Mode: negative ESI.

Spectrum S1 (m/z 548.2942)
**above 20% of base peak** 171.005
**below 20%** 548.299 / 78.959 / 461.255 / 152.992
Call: Assigned ions: 171.005 C3H8O6P-, 78.959 O3P-. A weak lead: LPS 20:2, C26H48NO9P, [M-H]-. Elutes at 3.9 min. CE 30.

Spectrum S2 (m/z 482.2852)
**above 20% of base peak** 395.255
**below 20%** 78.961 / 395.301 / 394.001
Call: Probably LPS O-16:0, C22H46NO8P, as [M-H]-. Elutes at 3.9 min. CE 30.

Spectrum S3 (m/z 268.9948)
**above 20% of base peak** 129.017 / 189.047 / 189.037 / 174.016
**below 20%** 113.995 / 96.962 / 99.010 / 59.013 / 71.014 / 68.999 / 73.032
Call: Losses from the precursor: SO3 to 189.037. Fragments: 129.017 C5H5O4-, 99.010 C4H3O3-. Ion C7H9O9S-, likely [M-H]- of C7H10O9S; structure open. Elutes at 4.0 min. CE 30.
Chance of each structure for C7H10O9S [M-H]-: COC1=C(OS(=O)(=O)O)C(=O)OC1C(O)CO (in silico) (0.13); COC1=C(OS(=O)(=O)O)C(C(O)CO)OC1=O (in silico) (0.08); not listed (0.79)

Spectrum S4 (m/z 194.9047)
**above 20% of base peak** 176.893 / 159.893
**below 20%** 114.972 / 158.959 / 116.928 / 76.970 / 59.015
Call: Reads as inorganic or metal-containing ion. Elutes at 4.0 min. CE 30.

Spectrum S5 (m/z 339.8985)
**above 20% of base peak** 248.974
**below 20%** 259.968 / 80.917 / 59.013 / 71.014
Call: Reads as inorganic or metal-containing ion. This scan alone may not settle the call. Elutes at 4.1 min. CE 30.

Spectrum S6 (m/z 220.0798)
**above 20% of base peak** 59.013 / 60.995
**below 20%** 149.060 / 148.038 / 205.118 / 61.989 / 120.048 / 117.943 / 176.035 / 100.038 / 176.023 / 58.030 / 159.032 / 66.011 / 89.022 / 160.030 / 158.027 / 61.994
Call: Ion C8H14NO6-, likely [M-H]- of C8H15NO6; structure open. This scan alone may not settle the call. Elutes at 4.1 min. CE 30.
Chance of each structure for C8H15NO6 [M-H]-: N-Acetyl-D-Mannosamine, CC(=O)NC(C=O)C(O)C(O)C(O)CO (0.14); not listed (0.86)

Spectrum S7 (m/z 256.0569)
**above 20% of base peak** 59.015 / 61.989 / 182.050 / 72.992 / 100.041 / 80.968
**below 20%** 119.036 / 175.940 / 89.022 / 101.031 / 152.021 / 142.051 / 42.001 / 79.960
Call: Composition C8H15ClNO6-; not identified further. This scan alone may not settle the call. Elutes at 4.1 min. CE 30.

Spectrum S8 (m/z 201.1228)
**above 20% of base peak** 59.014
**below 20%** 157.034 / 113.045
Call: Best ion formula, uncertain: C9H17N2O3-. This scan alone may not settle the call. The spectrum may be mixed. Elutes at 4.1 min. CE 30.

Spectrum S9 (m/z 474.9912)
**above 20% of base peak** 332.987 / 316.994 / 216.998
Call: Reads as inorganic or metal-containing ion. This scan alone may not settle the call. Elutes at 4.1 min. CE 30.

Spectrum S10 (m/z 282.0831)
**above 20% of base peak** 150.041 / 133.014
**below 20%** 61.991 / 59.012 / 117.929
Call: Losses from the precursor: C5H8O4 to 150.041. [M-H]- of C10H13N5O5; probably Guanosine, Nc1nc2c(ncn2C2OC(CO)C(O)C2O)c(=O)[nH]1 or a near isomer. Elutes at 4.2 min. CE 30.
Chance of each structure for C10H13N5O5 [M-H]-: Guanosine, Nc1nc2c(ncn2C2OC(CO)C(O)C2O)c(=O)[nH]1 (0.32); Nc1nc2c(ncn2C2(O)COC(CO)C2O)c(=O)[nH]1 (0.05); not listed (0.63)

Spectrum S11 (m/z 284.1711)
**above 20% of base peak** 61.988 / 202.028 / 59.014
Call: Best ion formula, uncertain: C14H23N2O4-. What was isolated is the M+1 isotope of that ion. Elutes at 4.2 min. CE 30.

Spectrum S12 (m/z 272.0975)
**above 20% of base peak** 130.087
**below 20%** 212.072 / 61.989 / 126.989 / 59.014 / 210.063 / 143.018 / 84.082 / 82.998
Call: Candidate ion formulas, none certain: C8H18NO9- (90% of fragment height). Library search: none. Elutes at 4.3 min. CE 30.

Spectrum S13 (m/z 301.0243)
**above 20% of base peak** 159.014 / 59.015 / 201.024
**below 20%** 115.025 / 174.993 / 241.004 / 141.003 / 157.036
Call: By mass alone: 59.015 C2H3O2-. No confident formula. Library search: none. Elutes at 4.3 min. CE 30.

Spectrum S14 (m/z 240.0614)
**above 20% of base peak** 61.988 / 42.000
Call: Best ion formula, uncertain: C9H10N3O5-. This ion alone may not settle the call. Elutes at 4.3 min. CE 30.

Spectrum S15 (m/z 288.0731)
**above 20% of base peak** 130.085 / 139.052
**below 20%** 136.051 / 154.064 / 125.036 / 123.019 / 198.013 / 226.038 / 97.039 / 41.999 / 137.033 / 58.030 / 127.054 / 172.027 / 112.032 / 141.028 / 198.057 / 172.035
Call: By mass alone: 58.030 C2H4NO-. No confident formula. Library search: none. Elutes at 4.3 min. CE 30.

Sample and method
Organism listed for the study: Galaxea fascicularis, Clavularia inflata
Mass spectrometer: ABI Sciex 6600 TripleTOF
Time: 72 h
Material: whole coral holobiont
Method: HILIC, negative mode
Treatment: control (27 °C)
Data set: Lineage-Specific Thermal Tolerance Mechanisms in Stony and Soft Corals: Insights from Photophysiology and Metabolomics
